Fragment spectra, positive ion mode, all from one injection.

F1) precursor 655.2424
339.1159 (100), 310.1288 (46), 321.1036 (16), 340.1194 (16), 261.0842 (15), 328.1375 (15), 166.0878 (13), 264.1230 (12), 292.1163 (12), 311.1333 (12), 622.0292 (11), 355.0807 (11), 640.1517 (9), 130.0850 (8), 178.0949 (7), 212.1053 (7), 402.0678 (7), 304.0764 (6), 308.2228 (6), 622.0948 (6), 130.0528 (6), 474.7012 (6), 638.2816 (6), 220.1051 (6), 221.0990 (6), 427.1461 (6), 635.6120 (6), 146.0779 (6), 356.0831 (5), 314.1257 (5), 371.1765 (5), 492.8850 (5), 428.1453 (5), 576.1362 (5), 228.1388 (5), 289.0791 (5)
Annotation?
Ion formula probably C26H40N4NaO14+. This ion alone may not settle the call. (p = 0.62). Retention time: 118 s.
Peaks: 402.0678 C15H16NO12+; 310.1288 C15H20NO6+; 308.2228 C18H30NO3+; 264.1230 C14H18NO4+; 228.1388 C15H18NO+; 220.1051 C9H15N3NaO2+; 212.1053 C12H15NNaO+; 178.0949 C7H13N3NaO+

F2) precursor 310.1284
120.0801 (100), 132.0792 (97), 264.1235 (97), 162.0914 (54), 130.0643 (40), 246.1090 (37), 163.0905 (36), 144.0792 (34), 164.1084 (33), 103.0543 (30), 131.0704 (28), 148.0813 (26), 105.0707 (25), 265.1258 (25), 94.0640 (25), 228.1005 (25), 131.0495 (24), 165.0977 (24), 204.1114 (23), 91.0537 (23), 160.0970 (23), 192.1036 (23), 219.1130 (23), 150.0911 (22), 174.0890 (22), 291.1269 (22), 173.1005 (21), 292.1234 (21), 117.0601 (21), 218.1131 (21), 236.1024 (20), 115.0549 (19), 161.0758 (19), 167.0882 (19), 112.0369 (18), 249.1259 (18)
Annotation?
C15H20NO6+; most likely C15H19NO6 as [M+H]+. No structure assigned. (p = 0.84). Retention time: 119 s.
Peaks: 264.1235 C14H18NO4+; 228.1005 C14H14NO2+; 162.0914 C10H12NO+; 160.0970 C7H14NO3+; 150.0911 C9H12NO+; 131.0704 C6H11O3+; 131.0495 C9H7O+; 130.0643 C9H8N+; 120.0801 C8H10N+; 115.0549 C9H7+; 105.0707 C8H9+; 103.0543 C8H7+; 94.0640 C6H8N+; 91.0537 C7H7+

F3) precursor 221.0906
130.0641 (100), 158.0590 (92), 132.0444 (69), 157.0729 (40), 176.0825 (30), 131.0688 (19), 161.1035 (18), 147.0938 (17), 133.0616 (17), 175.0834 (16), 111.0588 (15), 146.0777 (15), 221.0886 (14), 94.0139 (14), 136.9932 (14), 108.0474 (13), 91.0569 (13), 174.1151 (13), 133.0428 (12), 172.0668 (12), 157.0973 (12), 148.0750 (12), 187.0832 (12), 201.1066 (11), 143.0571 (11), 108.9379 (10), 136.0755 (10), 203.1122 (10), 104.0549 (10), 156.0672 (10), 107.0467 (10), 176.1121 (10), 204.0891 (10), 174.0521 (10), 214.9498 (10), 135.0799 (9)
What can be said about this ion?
Ion formula probably C9H14N2NaO3+. This ion alone may not settle the call. Retention time: 130 s.

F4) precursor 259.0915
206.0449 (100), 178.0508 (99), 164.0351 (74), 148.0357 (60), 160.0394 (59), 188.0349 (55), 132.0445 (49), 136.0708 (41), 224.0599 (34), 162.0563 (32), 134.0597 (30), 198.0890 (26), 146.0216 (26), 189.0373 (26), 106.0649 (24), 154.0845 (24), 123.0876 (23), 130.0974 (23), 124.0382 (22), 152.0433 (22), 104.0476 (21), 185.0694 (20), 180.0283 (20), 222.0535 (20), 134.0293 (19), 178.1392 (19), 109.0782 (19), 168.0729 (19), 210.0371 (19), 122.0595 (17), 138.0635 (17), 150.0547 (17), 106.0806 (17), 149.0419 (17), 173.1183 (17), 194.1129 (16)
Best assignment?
Ion formula probably C10H15N2O6+. (p = 0.61). Retention time: 132 s.
Peaks: 206.0449 C10H8NO4+; 188.0349 C10H6NO3+; 185.0694 C8H11NO4+•; 180.0283 C8H6NO4+; 178.0508 C9H8NO3+; 164.0351 C8H6NO3+; 160.0394 C9H6NO2+; 150.0547 C8H8NO2+; 134.0597 C8H8NO+; 132.0445 C8H6NO+; 124.0382 C6H6NO2+; 122.0595 C7H8NO+; 106.0649 C7H8N+

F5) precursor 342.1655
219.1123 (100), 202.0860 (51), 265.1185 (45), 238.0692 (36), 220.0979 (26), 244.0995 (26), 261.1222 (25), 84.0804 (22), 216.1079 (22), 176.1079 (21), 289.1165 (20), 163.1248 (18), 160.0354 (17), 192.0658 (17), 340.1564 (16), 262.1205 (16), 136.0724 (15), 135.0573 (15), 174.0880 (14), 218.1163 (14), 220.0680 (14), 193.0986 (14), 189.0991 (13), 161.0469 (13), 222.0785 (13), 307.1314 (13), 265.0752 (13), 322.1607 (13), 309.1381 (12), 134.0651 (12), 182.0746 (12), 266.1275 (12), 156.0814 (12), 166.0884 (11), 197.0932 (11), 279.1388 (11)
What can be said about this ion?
Neutral losses: HF to 322.1607. Low-mass fragments fit 156.0814 C11H10N+, 84.0804 C5H10N+. Formula candidates: C15H24N3O6+ (78% of fragment height). Retention time: 133 s.

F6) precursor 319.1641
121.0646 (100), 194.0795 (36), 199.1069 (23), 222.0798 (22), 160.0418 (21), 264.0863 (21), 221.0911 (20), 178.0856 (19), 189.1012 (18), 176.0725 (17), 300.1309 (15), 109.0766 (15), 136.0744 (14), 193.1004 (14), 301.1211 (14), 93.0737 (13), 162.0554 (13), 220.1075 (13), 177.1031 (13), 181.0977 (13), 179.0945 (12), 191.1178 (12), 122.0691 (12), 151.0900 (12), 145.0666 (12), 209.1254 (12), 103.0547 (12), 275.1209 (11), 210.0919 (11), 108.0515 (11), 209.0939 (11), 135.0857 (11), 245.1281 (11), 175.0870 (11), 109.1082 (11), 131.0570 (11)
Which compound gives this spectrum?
Low-mass fragments fit 109.0766 C6H9N2+, 103.0547 C8H7+. Retention time: 136 s.

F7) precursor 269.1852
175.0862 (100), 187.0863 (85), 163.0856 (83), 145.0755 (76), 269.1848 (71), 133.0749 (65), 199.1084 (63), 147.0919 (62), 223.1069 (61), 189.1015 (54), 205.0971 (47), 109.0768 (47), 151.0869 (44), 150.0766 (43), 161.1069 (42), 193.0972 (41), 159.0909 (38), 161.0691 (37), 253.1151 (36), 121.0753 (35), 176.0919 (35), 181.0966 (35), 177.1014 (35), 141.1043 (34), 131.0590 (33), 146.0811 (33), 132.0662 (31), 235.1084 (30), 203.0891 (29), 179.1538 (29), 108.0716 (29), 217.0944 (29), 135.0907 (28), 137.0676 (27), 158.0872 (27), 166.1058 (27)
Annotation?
Low-mass fragments fit 132.0662 C5H10NO3+, 109.0768 C6H9N2+. Retention time: 136 s.

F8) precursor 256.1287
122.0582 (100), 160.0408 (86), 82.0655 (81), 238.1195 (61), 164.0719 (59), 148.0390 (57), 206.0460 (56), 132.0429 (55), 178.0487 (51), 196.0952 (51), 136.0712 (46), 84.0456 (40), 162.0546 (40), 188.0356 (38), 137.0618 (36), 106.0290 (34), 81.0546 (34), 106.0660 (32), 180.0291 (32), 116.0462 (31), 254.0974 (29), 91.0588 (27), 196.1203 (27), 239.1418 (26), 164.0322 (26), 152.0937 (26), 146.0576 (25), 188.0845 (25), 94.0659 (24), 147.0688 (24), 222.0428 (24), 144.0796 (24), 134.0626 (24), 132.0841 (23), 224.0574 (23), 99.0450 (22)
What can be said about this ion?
Ion formula probably C11H18N3O4+. (p = 0.61). Retention time: 139 s.
Peaks: 238.1195 C11H16N3O3+; 196.1203 C10H16N2O2+•; 178.0487 C9H8NO3+; 164.0719 C9H10NO2+; 162.0546 C9H8NO2+; 152.0937 C8H12N2O+•; 148.0390 C8H6NO2+; 147.0688 C9H9NO+•; 136.0712 C3H10N3O3+; 116.0462 C3H6N3O2+; 106.0660 C7H8N+; 106.0290 C6H4NO+; 99.0450 C5H7O2+; 94.0659 C6H8N+; 84.0456 C4H6NO+; 82.0655 C5H8N+

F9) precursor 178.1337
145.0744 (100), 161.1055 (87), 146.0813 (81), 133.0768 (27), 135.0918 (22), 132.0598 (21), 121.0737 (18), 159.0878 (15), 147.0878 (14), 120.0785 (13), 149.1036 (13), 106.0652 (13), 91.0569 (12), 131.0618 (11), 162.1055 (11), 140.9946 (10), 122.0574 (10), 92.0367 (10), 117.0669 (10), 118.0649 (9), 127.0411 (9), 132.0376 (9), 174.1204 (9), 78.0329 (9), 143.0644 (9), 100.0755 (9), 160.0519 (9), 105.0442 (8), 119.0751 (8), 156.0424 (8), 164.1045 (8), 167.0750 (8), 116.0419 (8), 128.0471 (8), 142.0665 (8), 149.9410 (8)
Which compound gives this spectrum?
C10H16N3+; most likely C10H15N3 as [M+H]+. No structure assigned. Some main peaks are unassigned, so the spectrum may be mixed. Retention time: 140 s.

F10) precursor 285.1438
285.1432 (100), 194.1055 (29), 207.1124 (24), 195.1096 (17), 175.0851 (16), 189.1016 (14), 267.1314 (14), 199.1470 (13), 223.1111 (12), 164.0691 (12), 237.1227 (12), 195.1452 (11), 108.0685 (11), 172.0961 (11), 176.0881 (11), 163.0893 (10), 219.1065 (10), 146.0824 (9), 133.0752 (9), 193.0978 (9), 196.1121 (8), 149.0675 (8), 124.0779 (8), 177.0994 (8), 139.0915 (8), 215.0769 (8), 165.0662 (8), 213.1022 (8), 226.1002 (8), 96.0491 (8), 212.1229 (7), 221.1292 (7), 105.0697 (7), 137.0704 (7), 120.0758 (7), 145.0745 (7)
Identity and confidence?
Ion formula probably C13H21N2O5+. (p = 0.59). Retention time: 141 s.
Peaks: 285.1432 C13H21N2O5+ (precursor); 237.1227 C12H17N2O3+; 221.1292 C12H17N2O2+; 213.1022 C13H13N2O+; 207.1124 C11H15N2O2+; 194.1055 C10H14N2O2+•; 193.0978 C10H13N2O2+; 189.1016 C11H13N2O+; 172.0961 C8H14NO3+; 165.0662 C8H9N2O2+; 146.0824 C6H12NO3+; 137.0704 C7H9N2O+; 133.0752 C8H9N2+; 108.0685 C6H8N2+•; 105.0697 C8H9+

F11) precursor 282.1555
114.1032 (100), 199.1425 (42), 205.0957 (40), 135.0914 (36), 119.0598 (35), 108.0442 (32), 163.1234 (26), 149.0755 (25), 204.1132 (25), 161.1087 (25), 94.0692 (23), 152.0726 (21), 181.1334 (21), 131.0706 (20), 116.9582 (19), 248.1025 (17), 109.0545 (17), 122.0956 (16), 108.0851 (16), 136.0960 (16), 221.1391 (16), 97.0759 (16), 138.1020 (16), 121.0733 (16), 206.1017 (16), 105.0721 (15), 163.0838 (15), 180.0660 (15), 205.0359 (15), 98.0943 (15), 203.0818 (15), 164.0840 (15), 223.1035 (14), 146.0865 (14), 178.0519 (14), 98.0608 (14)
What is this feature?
Low-mass fragments fit 135.0914 C8H11N2+, 97.0759 C5H9N2+. Retention time: 145 s.

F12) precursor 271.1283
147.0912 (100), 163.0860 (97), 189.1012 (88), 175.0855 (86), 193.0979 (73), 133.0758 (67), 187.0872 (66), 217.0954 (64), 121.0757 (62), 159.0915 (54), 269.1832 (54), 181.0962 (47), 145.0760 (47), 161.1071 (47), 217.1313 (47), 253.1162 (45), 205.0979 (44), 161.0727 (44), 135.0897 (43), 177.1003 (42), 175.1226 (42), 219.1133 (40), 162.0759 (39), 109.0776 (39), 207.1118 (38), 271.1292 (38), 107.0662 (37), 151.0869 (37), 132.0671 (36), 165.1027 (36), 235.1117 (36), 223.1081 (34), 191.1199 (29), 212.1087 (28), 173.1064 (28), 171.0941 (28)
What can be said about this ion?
C12H19N2O5+; most likely C12H18N2O5 as [M+H]+. No structure assigned. (p = 0.89). Retention time: 146 s.
Peaks: 271.1292 C12H19N2O5+ (precursor); 223.1081 C11H15N2O3+; 207.1118 C11H15N2O2+; 205.0979 C11H13N2O2+; 193.0979 C10H13N2O2+; 189.1012 C11H13N2O+; 187.0872 C11H11N2O+; 181.0962 C9H13N2O2+; 175.1226 C11H15N2+; 175.0855 C10H11N2O+; 173.1064 C11H13N2+; 165.1027 C9H13N2O+; 163.0860 C9H11N2O+; 162.0759 C6H12NO4+; 161.1071 C10H13N2+; 159.0915 C10H11N2+; 151.0869 C8H11N2O+; 147.0912 C9H11N2+; 145.0760 C9H9N2+; 133.0758 C8H9N2+; 132.0671 C8H8N2+•; 121.0757 C7H9N2+
Possible structures (probability): OCC(O)C=Cc1cnc(CC(O)C(O)CO)cn1 as [M+H]+ (0.43); 4-[6-(2,3,4-trihydroxybutyl)pyrazin-2-yl]butane-1,2,3-triol, OCC(O)C(O)Cc1cncc(CC(O)C(O)CO)n1 as [M+H-H2O]+ (0.06); none of these (0.51)

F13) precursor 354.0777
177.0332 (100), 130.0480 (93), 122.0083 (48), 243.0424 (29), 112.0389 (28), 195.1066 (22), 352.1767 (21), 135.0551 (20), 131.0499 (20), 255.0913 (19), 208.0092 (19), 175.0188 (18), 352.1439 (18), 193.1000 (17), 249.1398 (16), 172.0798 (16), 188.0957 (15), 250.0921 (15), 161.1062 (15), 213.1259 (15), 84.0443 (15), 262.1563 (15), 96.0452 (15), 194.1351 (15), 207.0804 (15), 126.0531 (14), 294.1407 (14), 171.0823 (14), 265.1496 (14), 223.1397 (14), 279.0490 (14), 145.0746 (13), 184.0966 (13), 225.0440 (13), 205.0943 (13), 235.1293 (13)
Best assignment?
Low-mass fragments fit 112.0389 C5H6NO2+, 96.0452 C5H6NO+, 84.0443 C4H6NO+. Retention time: 146 s.

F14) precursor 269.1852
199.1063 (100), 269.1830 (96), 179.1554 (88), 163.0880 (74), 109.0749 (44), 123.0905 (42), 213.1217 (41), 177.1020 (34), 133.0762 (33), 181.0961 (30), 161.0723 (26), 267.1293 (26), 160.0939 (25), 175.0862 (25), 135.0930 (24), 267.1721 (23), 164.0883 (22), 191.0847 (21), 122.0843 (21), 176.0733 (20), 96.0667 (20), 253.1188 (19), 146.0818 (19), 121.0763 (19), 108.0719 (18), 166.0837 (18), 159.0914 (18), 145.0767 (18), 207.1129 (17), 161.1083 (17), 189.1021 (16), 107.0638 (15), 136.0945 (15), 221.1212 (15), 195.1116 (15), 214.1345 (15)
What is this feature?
Neutral losses: C4H8 to 213.1217. Low-mass fragments fit 146.0818 C6H12NO3+. Retention time: 164 s.

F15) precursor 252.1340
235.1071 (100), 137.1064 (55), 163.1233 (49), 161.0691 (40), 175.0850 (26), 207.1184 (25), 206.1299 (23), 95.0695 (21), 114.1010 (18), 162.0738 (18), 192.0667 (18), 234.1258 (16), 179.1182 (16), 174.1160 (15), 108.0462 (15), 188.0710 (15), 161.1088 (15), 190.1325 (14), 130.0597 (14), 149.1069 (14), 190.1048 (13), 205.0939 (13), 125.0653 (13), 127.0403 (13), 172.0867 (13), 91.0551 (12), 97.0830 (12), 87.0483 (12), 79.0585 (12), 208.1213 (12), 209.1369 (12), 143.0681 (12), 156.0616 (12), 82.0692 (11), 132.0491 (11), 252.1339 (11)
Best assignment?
C12H18N3O3+; most likely C12H17N3O3 as [M+H]+. No structure assigned. Retention time: 166 s.

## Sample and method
Sample origin: Solanum tuberosum
Instrument: maXis Impact
Material: potato tuber
Treatment: Fries
Strain: Russet Burbank
Method: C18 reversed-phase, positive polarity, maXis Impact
Flesh color: White
Title: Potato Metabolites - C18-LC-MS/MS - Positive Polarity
